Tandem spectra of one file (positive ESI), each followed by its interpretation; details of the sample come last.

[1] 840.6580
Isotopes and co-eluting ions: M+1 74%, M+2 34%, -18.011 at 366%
93.070 36 (C7H9+) | 95.086 100 (C7H11+) | 97.101 48 (C7H13+) | 109.102 87 (C8H13+) | 112.098 28 | 112.866 27
115.043 29 | 118.013 26 | 119.085 44 (C9H11+) | 121.102 69 | 123.117 31 (C9H15+) | 133.101 46 (C10H13+)
135.849 33 | 149.108 35 | 175.098 37 | 189.972 41 | 313.274 72 (C19H37O3+) | 339.289 68 (C21H39O3+)
467.375 69 (C28H51O5+) | 481.348 47 | 495.444 59 | 521.457 62 (C33H61O4+) | 542.381 73 (C30H54O8+•) | 549.489 59 (C35H65O4+)
575.508 83 | 577.515 98 | 579.527 59 | 599.512 51 | 768.567 49
Ion formula probably C48H90NO10+. The call may need more than this one scan. Estimated probability 0.69. tR 457 s. Collision energy 35.

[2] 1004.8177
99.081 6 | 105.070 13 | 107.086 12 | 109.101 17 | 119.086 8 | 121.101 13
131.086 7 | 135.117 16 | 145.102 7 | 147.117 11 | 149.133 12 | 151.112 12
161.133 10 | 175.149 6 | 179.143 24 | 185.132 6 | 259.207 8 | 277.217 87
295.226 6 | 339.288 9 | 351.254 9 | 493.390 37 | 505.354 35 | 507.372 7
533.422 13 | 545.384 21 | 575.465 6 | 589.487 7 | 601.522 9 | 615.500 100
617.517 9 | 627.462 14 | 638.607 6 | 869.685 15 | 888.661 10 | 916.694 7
By mass alone: 161.133 C12H17+, 151.112 C10H15O+, 149.133 C11H17+, 147.117 C11H15+, 145.102 C11H13+, 131.086 C10H11+, 119.086 C9H11+, 109.101 C8H13+, 107.086 C8H11+, 105.070 C8H9+, 99.081 C6H11O+. The spectrum may be mixed. tR 458 s. Collision energy 35.

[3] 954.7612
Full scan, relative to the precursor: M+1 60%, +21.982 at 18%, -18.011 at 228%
95.049 15 (C6H7O+) | 95.086 72 (C7H11+) | 97.101 15 (C7H13+) | 105.070 21 (C8H9+) | 107.086 19 (C8H11+) | 109.101 59 (C8H13+)
119.086 19 (C9H11+) | 121.101 34 | 125.096 17 (C8H13O+) | 133.102 22 (C10H13+) | 135.117 22 | 139.112 15 (C9H15O+)
147.117 17 (C11H15+) | 149.096 17 (C10H13O+) | 151.112 17 (C10H15O+) | 263.238 25 (C18H31O+) | 277.217 18 (C18H29O2+) | 293.211 20 (C18H29O3+)
313.274 58 (C19H37O3+) | 467.375 45 | 479.376 21 (C32H49NO2+•) | 483.371 16 (C31H49NO3+•) | 491.373 22 (C30H51O5+) | 493.391 28 (C33H51NO2+•)
547.475 17 (C38H61NO+•) | 573.489 21 (C37H65O4+) | 575.504 100 (C37H67O4+) | 589.483 17 (C37H65O5+) | 591.498 42 (C37H67O5+) | 593.512 19 (C37H69O5+)
605.482 15 (C40H63NO3+•) | 611.469 16 (C39H63O5+) | 613.483 32 (C39H65O5+) | 623.485 19 (C44H63O2+) | 629.474 23 | 647.490 34 (C42H65NO4+•)
Ion formula probably C62H100NO6+. A better scan would help confirm this. Estimated probability 0.70. tR 458 s. Collision energy 35.

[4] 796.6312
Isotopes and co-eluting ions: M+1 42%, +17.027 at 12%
93.070 14 (C7H9+) | 95.086 29 (C7H11+) | 97.101 8 (C7H13+) | 105.070 7 (C8H9+) | 107.086 13 (C8H11+) | 109.101 32 (C8H13+)
119.086 7 (C9H11+) | 121.101 28 | 123.117 7 (C9H15+) | 131.086 10 (C10H11+) | 135.117 13 | 149.096 12 (C10H13O+)
149.133 7 (C11H17+) | 155.107 7 (C9H15O2+) | 167.107 13 (C10H15O2+) | 184.074 10 (C9H12O4+•) | 259.206 8 (C18H27O+) | 261.222 7 (C18H29O+)
277.217 24 (C18H29O2+) | 285.243 7 (C17H33O3+) | 311.259 14 (C19H35O3+) | 313.275 17 (C19H37O3+) | 339.290 14 (C21H39O3+) | 467.375 47 (C28H51O5+)
477.359 25 (C29H49O5+) | 481.389 12 (C29H53O5+) | 489.359 10 | 497.349 56 (C28H49O7+) | 505.354 39 | 523.364 43 (C30H51O7+)
525.380 48 (C30H53O7+) | 549.489 100 (C35H65O4+) | 551.396 40 (C32H55O7+) | 575.505 25 (C37H67O4+) | 589.484 26 (C37H65O5+) | 733.601 8 (C45H81O7+ (CH5NO2 lost))
Ion formula probably C46H86NO9+. Estimated probability 0.55. tR 458 s. Collision energy 35.

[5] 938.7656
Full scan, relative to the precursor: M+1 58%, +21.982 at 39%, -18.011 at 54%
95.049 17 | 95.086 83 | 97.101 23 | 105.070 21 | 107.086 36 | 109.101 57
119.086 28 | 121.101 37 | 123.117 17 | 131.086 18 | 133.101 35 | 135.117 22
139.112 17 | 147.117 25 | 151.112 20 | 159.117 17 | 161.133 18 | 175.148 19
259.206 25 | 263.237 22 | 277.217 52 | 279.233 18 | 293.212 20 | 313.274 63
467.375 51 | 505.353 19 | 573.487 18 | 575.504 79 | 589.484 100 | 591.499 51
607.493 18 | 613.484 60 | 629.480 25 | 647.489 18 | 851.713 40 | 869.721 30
By mass alone: 161.133 C12H17+, 159.117 C12H15+, 151.112 C10H15O+, 147.117 C11H15+, 139.112 C9H15O+, 133.101 C10H13+, 131.086 C10H11+, 123.117 C9H15+, 119.086 C9H11+, 109.101 C8H13+, 107.086 C8H11+, 105.070 C8H9+, 97.101 C7H13+, 95.086 C7H11+, 95.049 C6H7O+. tR 459 s. Collision energy 35.

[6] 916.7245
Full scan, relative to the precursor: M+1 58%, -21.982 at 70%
93.070 16 (C7H9+) | 95.049 10 (C6H7O+) | 95.085 16 (C7H11+) | 105.070 9 (C8H9+) | 107.085 15 (C8H11+) | 109.101 16 (C8H13+)
119.086 9 (C9H11+) | 121.101 20 | 133.101 10 (C10H13+) | 135.117 18 | 147.117 11 (C11H15+) | 149.133 10 (C11H17+)
151.112 20 (C10H15O+) | 161.133 13 (C12H17+) | 179.143 19 (C12H19O+) | 241.195 8 (C18H25+) | 259.206 10 (C18H27O+) | 261.222 10 (C18H29O+)
275.201 9 (C18H27O2+) | 277.217 97 (C18H29O2+) | 293.212 59 (C18H29O3+) | 311.259 8 (C19H35O3+) | 351.254 13 (C21H35O4+) | 571.473 25 (C37H63O4+)
587.468 100 (C37H63O5+) | 589.484 36 (C37H65O5+) | 603.464 12 (C37H63O6+) | 605.478 13 (C37H65O6+) | 611.468 45 (C39H63O5+) | 617.443 14 (C37H61O7+)
627.463 30 (C39H63O6+) | 631.494 9 (C39H67O6+) | 643.459 32 (C39H63O7+) | 645.473 14 (C39H65O7+) | 828.605 22 | 881.688 34 (C55H93O8+ (H2O + NH3 lost))
Ion formula probably C55H98NO9+. tR 459 s. Collision energy 35.

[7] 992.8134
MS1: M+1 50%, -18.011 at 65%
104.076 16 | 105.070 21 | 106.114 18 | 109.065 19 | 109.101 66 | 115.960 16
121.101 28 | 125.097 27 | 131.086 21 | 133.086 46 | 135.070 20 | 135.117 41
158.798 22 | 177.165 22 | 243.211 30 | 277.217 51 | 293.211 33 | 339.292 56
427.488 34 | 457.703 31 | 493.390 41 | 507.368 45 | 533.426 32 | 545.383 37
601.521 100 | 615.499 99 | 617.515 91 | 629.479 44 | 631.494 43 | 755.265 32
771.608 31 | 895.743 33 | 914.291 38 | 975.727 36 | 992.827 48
By mass alone: 133.086 C6H13O3+, 131.086 C10H11+, 125.097 C8H13O+, 109.101 C8H13+, 109.065 C7H9O+, 105.070 C8H9+. tR 459 s. Collision energy 35.

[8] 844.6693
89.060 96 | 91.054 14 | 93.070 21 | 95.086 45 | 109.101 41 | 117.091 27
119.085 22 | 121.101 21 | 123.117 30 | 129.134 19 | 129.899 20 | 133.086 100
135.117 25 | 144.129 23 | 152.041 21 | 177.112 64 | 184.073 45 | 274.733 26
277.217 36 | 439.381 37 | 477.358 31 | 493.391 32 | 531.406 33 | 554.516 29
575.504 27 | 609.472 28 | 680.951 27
Ion formula probably C48H93NO8P+. The selected precursor is its M+2 isotope peak. Estimated probability 0.65. The spectrum may be mixed. tR 459 s. Collision energy 35.

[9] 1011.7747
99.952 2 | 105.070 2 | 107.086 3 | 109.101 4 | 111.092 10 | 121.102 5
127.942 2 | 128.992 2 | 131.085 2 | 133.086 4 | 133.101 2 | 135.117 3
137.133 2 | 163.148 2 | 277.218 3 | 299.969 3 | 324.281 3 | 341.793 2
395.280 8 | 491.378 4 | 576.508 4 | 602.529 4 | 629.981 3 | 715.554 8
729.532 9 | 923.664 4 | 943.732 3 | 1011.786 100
By mass alone: 163.148 C12H19+, 137.133 C10H17+, 133.101 C10H13+, 133.086 C6H13O3+, 131.085 C10H11+, 111.092 C6H11N2+, 109.101 C8H13+, 107.086 C8H11+, 105.070 C8H9+. tR 460 s. Collision energy 35.

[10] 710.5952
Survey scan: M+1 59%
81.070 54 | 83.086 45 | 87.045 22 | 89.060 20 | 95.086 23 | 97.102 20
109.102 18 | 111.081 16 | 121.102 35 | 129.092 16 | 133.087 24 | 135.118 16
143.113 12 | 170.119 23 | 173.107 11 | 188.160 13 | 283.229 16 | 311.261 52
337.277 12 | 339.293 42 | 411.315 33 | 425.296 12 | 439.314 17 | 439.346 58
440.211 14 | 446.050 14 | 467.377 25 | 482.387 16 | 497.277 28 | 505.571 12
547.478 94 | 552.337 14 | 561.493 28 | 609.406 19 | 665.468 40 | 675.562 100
Ion formula probably C42H80NO7+. tR 460 s. Collision energy 35.

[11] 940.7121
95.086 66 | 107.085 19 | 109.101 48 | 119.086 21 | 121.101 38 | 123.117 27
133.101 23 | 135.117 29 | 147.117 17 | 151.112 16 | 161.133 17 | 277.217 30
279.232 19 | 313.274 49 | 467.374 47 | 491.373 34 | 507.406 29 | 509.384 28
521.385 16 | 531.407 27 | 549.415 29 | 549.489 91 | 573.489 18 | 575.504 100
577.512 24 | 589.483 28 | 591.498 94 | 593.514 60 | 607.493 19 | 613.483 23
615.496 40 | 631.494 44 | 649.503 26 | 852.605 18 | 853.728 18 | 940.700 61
By mass alone: 161.133 C12H17+, 151.112 C10H15O+, 147.117 C11H15+, 133.101 C10H13+, 123.117 C9H15+, 119.086 C9H11+, 109.101 C8H13+, 107.085 C8H11+, 95.086 C7H11+. The spectrum may be mixed. tR 460 s. Collision energy 35.

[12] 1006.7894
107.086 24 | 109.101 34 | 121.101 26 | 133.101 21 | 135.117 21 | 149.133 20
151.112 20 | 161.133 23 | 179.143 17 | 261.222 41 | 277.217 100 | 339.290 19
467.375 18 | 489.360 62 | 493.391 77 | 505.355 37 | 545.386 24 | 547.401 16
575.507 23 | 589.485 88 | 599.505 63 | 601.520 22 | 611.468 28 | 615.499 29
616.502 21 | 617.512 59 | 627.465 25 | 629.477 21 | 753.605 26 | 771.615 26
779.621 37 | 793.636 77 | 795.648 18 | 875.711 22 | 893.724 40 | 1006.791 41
By mass alone: 161.133 C12H17+, 151.112 C10H15O+, 149.133 C11H17+, 133.101 C10H13+, 109.101 C8H13+, 107.086 C8H11+. The spectrum may be mixed. tR 460 s. Collision energy 35.

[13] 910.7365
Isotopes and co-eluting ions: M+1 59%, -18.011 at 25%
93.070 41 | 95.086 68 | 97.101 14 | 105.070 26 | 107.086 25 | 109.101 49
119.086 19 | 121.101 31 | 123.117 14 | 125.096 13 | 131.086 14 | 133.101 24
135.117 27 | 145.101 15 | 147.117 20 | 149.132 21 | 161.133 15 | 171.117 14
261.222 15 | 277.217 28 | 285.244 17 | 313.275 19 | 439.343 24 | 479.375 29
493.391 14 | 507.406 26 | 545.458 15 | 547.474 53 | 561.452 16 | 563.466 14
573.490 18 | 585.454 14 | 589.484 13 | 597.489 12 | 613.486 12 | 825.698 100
By mass alone: 171.117 C13H15+, 161.133 C12H17+, 149.132 C11H17+, 147.117 C11H15+, 145.101 C11H13+, 133.101 C10H13+, 131.086 C10H11+, 125.096 C8H13O+, 123.117 C9H15+, 119.086 C9H11+, 109.101 C8H13+, 107.086 C8H11+, 105.070 C8H9+, 97.101 C7H13+, 95.086 C7H11+, 93.070 C7H9+. tR 461 s. Collision energy 35.

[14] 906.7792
93.070 15 (C7H9+) | 95.049 9 (C6H7O+) | 95.086 36 (C7H11+) | 107.086 12 (C8H11+) | 109.101 25 (C8H13+) | 121.101 19
123.117 9 (C9H15+) | 135.117 15 | 145.102 10 (C11H13+) | 159.117 13 (C12H15+) | 161.133 13 (C12H17+) | 261.222 16 (C18H29O+)
265.988 9 | 277.217 12 (C18H29O2+) | 283.906 8 | 293.212 13 (C18H29O3+) | 299.260 10 | 309.783 9
313.277 9 | 339.291 10 (C21H39O3+) | 346.776 9 | 488.746 9 | 489.360 10 (C30H49O5+) | 543.441 11
545.457 17 (C35H61O4+) | 547.473 28 (C35H63O4+) | 559.474 11 (C36H63O4+) | 571.476 12 | 629.476 11 | 670.879 9
748.684 10 (C47H90NO5+) | 800.869 10 | 825.698 100 (C53H93O6+ (C2H11NO2 lost)) | 837.699 25 | 853.703 11 | 871.676 12
Ion formula probably C55H104NO8+. The spectrum may be mixed. tR 461 s. Collision energy 35.

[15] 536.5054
71.086 6 (C5H11+) | 85.101 5 (C6H13+) | 89.060 21 | 108.931 2 | 112.919 2 | 133.086 13
167.126 2 | 177.112 4 | 195.204 2 | 280.264 100 (C18H34NO+) | 298.275 6 (C18H36NO2+) | 299.062 3
518.495 16 (C34H64NO2+ (H2O lost))
Ion formula probably C34H66NO3+. The call may need more than this one scan. Estimated probability 0.68. tR 462 s. Collision energy 35.

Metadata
Source: Homo sapiens
MS platform: Obitrap ID-X Tribrid
Sample: clinical group: deceased body donor; decomposition stage: Fresh; method: reversed-phase C18, positive ESI, lipidomics; material: tibial bone; time: 2-10 days (fresh, pre-placement)
Dataset: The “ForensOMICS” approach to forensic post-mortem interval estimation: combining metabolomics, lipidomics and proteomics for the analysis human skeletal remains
